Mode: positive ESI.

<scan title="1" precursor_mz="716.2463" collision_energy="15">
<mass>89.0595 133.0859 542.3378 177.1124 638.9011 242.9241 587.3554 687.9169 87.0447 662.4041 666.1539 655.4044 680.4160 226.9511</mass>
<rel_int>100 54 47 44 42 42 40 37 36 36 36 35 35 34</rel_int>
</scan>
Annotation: Formula: undetermined. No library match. The spectrum may be mixed. Retention time: 13.5 min.

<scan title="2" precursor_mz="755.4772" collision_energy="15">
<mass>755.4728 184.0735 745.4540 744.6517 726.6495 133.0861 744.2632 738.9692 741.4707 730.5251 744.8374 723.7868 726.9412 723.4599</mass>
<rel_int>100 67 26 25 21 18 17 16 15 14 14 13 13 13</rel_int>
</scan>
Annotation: Formula: undetermined. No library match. The spectrum may be mixed. Retention time: 10.6 min.

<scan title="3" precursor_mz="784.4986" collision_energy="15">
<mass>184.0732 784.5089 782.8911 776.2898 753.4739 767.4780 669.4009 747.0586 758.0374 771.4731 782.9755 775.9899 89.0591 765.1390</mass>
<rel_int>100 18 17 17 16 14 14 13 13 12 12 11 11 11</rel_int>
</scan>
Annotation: Formula: undetermined. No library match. The spectrum may be mixed. Retention time: 10.0 min.

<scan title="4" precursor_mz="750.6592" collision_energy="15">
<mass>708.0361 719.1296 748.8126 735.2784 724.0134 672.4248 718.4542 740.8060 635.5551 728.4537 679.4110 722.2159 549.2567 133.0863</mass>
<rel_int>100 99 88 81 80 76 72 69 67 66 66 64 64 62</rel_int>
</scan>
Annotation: Tentative composition C46H88NO6+. The spectrum may be mixed. Retention time: 11.6 min.

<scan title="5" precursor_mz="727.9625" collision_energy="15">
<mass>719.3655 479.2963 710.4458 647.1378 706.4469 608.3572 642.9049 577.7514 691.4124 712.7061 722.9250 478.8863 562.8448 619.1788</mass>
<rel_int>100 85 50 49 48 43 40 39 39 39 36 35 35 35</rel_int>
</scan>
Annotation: Formula: undetermined. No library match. The spectrum may be mixed. Retention time: 12.8 min.

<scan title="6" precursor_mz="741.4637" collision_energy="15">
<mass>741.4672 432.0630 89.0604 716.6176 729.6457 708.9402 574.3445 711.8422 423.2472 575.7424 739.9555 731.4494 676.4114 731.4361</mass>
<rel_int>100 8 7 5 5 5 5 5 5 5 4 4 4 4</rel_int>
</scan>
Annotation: Likely multiply charged ion. Another ion of the same compound would help confirm this. The spectrum may be mixed. Retention time: 10.2 min.

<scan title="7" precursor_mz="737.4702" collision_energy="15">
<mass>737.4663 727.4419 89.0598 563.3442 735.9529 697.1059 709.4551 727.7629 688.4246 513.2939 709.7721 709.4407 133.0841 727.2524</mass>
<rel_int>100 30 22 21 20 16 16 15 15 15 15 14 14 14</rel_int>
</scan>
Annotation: Likely multiply charged ion. Another ion of the same compound would help confirm this. The spectrum may be mixed. Retention time: 10.1 min.

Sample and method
MS platform: Waters SYNAPT G2-S
